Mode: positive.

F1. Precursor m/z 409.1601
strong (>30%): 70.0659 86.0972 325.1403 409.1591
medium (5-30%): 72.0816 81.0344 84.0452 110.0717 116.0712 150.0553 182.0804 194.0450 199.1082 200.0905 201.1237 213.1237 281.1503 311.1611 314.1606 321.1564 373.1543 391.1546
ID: Tentative formulas, best first: C19H25N2O8+, score 0.49. By mass alone: 116.0712 C5H10NO2+, 110.0717 C5H8N3+, 86.0972 C5H12N+, 84.0452 C4H6NO+, 81.0344 C5H5O+, 72.0816 C4H10N+, 70.0659 C4H8N+. Often a marker: 110.0717 (histidine immonium), 86.0972 (leucine or isoleucine immonium), 70.0659 (proline immonium); isomers are possible. Retention 364 s.

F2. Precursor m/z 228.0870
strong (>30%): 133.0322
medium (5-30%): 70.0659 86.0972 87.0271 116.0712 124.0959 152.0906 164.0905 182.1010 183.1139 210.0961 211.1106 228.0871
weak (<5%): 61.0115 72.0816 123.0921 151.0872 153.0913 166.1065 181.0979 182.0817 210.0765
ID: Assigned ions: 153.0913 C9H13O2+, 116.0712 C5H10NO2+, 72.0816 C4H10N+, 70.0659 C4H8N+. Best ion formula, uncertain: C10H14NO5+. Retention 365 s.

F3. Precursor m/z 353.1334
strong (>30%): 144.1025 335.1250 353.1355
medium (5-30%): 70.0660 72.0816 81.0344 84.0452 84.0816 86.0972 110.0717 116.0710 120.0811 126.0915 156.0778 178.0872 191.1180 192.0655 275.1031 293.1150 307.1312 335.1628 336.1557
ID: Best ion formula, uncertain: C16H21N2O7+. This scan alone may not settle the call. Retention 365 s.

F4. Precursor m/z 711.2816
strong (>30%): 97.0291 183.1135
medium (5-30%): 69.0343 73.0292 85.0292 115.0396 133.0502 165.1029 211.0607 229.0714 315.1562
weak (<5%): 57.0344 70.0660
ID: Tentative formulas, best first: C29H47N2O18+, score 0.49. By mass alone: 165.1029 C9H13N2O+, 133.0502 C5H9O4+, 115.0396 C5H7O3+, 97.0291 C5H5O2+, 85.0292 C4H5O2+, 73.0292 C3H5O2+, 69.0343 C4H5O+. Retention 365 s.

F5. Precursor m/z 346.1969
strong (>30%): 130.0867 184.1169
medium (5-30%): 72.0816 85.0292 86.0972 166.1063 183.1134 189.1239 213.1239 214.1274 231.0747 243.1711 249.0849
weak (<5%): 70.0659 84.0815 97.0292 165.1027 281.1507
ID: Best ion formula, uncertain: C15H28N3O6+. Another ion of the same compound would help confirm this. Retention 364 s.

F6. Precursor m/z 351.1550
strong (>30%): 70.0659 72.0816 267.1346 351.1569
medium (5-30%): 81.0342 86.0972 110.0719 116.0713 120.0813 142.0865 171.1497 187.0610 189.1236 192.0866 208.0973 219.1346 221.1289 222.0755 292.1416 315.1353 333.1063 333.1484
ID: Ion C17H23N2O6+, likely [M+H]+ of C17H22N2O6; structure open. Class: Carboxylic acids and derivatives. Retention 364 s.

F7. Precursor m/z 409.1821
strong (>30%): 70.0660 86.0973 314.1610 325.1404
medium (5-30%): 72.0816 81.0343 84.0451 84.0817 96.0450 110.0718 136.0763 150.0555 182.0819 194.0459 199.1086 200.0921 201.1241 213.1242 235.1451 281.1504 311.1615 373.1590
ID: Tentative formulas, best first: C16H29N2O10+, score 0.16. By mass alone: 136.0763 C8H10NO+, 110.0718 C5H8N3+, 86.0973 C5H12N+, 84.0817 C5H10N+, 84.0451 C4H6NO+, 81.0343 C5H5O+, 72.0816 C4H10N+, 70.0660 C4H8N+. Often a marker: 110.0718 (histidine immonium), 86.0973 (leucine or isoleucine immonium), 70.0660 (proline immonium); isomers are possible. Retention 365 s.

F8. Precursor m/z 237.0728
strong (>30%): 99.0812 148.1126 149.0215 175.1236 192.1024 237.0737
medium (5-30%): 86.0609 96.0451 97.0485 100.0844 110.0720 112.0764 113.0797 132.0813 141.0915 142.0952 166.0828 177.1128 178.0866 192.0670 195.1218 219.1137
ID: By mass alone: 141.0915 C8H13O2+, 110.0720 C5H8N3+, 99.0812 C6H11O+. Retention 364 s.

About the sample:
Source given for the study: cereal vinegar sediment (food)
Mass spectrometer: Q Exactive HF-X
Preparation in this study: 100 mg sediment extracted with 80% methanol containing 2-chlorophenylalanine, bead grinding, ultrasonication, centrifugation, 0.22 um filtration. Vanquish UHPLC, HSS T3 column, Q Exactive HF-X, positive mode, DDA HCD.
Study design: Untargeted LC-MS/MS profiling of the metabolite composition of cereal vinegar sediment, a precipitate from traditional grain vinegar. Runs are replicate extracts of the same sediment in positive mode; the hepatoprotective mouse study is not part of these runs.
Sample: material: cereal vinegar sediment; extract: 80% methanol; method: positive mode, HSS T3, Q Exactive HF-X
Data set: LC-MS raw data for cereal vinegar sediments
